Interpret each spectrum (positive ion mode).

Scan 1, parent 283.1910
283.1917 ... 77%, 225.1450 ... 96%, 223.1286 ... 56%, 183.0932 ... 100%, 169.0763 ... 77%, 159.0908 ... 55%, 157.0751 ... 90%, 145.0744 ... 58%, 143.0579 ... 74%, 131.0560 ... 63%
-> Tentative composition C16H27O4+. This spectrum alone may not be enough to confirm it. Much of the strong signal is not assigned to this ion. Elutes at 322 s.

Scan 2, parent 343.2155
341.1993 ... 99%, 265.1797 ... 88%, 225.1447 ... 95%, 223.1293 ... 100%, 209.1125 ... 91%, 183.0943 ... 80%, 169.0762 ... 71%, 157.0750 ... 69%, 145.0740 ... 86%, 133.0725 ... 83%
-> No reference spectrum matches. No confident formula. Elutes at 322 s.

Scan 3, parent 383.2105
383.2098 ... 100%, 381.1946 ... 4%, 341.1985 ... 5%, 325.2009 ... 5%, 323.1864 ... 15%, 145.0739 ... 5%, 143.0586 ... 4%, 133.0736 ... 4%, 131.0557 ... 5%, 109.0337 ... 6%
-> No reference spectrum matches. No confident formula. Precursor loses C2H2O to 341.1985. Elutes at 325 s.

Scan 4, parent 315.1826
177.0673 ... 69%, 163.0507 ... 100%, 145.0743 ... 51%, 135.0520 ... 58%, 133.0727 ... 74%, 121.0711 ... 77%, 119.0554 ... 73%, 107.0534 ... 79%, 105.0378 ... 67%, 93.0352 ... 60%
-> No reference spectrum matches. No confident formula. Elutes at 326 s.

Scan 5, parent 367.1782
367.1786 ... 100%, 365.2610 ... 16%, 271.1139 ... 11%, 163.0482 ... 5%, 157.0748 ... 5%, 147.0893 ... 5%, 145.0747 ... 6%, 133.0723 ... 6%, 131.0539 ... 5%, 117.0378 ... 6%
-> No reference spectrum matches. No confident formula. Elutes at 326 s.

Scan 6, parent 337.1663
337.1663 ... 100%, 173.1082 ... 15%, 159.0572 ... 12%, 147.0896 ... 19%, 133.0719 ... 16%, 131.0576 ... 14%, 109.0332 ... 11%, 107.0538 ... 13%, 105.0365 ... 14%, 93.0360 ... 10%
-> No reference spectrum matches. No confident formula. Elutes at 327 s.

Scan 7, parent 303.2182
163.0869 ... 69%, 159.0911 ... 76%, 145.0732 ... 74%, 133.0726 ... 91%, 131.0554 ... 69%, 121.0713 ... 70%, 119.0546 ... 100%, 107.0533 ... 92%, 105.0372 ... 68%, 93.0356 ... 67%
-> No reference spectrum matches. No confident formula. Elutes at 327 s.

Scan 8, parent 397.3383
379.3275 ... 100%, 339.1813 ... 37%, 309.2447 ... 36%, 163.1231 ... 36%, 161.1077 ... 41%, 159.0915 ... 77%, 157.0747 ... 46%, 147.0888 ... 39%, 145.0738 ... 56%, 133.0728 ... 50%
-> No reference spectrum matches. No confident formula. Precursor loses H2O to 379.3275. Low-mass fragments fit 163.1231 C10H15N2+, 161.1077 C10H13N2+. Elutes at 330 s.

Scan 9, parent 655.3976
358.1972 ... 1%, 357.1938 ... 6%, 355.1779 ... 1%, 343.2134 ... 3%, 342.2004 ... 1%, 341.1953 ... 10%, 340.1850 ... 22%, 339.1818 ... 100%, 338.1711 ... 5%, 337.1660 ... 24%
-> Ion formula C40H56NaO6+; adduct and structure open. Elutes at 332 s.

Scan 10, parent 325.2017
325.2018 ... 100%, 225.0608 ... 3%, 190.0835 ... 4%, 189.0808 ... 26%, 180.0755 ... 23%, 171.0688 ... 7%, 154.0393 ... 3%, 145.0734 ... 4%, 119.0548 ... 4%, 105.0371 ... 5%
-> Tentative composition C18H29O5+. May be an in-source fragment. Elutes at 333 s.

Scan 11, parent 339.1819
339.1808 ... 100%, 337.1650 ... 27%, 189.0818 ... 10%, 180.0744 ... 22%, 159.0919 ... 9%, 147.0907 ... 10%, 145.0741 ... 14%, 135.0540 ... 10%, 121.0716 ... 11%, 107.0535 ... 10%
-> Ion formula C18H27O6+; adduct and structure open. May be an in-source fragment. Elutes at 333 s.

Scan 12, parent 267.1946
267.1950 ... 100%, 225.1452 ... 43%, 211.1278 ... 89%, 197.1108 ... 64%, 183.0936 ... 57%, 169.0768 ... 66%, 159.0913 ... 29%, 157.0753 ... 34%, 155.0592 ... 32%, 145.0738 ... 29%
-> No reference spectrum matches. No confident formula. Elutes at 335 s.

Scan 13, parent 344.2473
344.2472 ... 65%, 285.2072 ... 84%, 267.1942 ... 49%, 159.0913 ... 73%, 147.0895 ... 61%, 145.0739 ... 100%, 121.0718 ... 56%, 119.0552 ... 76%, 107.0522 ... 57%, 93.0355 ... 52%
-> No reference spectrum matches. No confident formula. Elutes at 342 s.

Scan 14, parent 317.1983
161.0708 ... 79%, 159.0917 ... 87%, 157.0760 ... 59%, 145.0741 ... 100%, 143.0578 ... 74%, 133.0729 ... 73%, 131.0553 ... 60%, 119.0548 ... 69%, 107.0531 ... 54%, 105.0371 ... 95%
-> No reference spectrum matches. No confident formula. Low-mass fragments fit 157.0760 C10H9N2+. Elutes at 342 s.

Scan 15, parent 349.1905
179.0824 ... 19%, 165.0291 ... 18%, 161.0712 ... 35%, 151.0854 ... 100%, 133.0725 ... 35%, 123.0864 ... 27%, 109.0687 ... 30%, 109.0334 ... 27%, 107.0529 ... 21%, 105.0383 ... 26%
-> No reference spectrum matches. No confident formula. Elutes at 350 s.

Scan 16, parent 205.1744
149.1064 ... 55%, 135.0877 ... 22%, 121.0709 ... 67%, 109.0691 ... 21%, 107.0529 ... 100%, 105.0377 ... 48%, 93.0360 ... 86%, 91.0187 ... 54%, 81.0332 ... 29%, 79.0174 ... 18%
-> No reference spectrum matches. No confident formula. Elutes at 355 s.

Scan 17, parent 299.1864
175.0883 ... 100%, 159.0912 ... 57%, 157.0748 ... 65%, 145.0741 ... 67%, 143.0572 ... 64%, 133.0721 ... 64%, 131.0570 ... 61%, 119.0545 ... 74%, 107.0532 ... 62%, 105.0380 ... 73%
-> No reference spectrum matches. No confident formula. Elutes at 357 s.

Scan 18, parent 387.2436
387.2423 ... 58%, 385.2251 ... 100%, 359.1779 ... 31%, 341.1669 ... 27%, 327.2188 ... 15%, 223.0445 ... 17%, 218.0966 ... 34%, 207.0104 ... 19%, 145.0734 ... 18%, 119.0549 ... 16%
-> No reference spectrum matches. No confident formula. Elutes at 361 s.

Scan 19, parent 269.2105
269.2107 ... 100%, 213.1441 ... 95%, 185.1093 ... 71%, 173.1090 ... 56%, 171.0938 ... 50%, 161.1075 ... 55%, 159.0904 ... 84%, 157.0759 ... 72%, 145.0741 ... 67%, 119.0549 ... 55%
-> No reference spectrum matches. No confident formula. Elutes at 363 s.

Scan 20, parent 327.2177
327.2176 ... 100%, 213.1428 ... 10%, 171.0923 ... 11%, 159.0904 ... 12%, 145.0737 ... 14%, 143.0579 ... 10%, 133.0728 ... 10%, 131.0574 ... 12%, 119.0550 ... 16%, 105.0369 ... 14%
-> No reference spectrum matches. No confident formula. Low-mass fragments fit 171.0923 C11H11N2+. Elutes at 366 s.

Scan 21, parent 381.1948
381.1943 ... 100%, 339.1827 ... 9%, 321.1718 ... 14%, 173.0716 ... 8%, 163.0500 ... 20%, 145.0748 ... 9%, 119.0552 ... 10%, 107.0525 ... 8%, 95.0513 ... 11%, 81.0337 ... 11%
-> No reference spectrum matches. No confident formula. Precursor loses C2H2O to 339.1827, C2H4O2 to 321.1718. Low-mass fragments fit 81.0337 C5H5O+. Elutes at 367 s.

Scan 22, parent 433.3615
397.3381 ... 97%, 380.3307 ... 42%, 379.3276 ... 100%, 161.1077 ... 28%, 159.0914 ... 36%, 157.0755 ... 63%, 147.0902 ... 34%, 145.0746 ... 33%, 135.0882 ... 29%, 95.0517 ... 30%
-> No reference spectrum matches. No confident formula. Low-mass fragments fit 161.1077 C10H13N2+, 157.0755 C10H9N2+. Elutes at 369 s.

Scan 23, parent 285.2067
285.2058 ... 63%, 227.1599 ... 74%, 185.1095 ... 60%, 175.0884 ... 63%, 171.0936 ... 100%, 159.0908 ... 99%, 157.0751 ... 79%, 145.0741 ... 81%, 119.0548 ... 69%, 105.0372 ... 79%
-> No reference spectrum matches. No confident formula. Elutes at 369 s.

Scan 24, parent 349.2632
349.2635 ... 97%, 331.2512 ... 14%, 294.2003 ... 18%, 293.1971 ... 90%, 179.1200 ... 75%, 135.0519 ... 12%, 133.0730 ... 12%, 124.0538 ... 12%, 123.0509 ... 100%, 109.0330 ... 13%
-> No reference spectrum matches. No confident formula. Precursor loses H2O to 331.2512. Elutes at 374 s.

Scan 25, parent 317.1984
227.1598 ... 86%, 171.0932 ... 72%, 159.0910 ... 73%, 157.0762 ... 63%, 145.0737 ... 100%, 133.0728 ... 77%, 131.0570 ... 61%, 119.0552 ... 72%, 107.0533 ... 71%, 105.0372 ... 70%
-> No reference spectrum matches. No confident formula. Low-mass fragments fit 157.0762 C10H9N2+. Elutes at 374 s.

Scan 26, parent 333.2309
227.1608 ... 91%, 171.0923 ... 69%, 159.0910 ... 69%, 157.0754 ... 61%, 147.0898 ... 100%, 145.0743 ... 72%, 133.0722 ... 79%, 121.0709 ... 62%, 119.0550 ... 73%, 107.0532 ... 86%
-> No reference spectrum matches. No confident formula. Low-mass fragments fit 171.0923 C11H11N2+, 157.0754 C10H9N2+. Elutes at 375 s.

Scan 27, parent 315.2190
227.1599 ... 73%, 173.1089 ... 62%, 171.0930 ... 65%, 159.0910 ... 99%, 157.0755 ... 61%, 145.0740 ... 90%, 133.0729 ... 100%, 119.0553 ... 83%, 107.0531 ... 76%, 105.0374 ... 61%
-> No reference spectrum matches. No confident formula. Low-mass fragments fit 157.0755 C10H9N2+. Elutes at 376 s.

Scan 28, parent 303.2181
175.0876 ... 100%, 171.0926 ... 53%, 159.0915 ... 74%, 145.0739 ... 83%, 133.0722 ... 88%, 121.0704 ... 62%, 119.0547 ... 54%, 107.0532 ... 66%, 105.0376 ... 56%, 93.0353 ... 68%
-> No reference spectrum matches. No confident formula. Elutes at 379 s.

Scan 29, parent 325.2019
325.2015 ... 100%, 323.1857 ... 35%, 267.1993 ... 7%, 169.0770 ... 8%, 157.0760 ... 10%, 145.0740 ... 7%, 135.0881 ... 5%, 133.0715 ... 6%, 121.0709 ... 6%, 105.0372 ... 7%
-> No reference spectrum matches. No confident formula. Low-mass fragments fit 157.0760 C10H9N2+. Elutes at 386 s.

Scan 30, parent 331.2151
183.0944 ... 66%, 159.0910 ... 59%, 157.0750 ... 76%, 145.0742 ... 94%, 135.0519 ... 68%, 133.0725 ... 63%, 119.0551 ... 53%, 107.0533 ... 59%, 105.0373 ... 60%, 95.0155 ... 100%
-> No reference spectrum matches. No confident formula. Elutes at 386 s.

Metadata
Species: Sarcophyton glaucum
Acquired on: maXis
Sample: extract: dichloromethane-methanol (1:1); genotype: clade D; method: C18 reverse phase, ESI positive, maXis; material: soft coral tissue, dried; latitude and longitude as deposited: 7.08 N, 134.26 E
Dataset: Sarcophyton coral samples from Palau
Keywords: coral
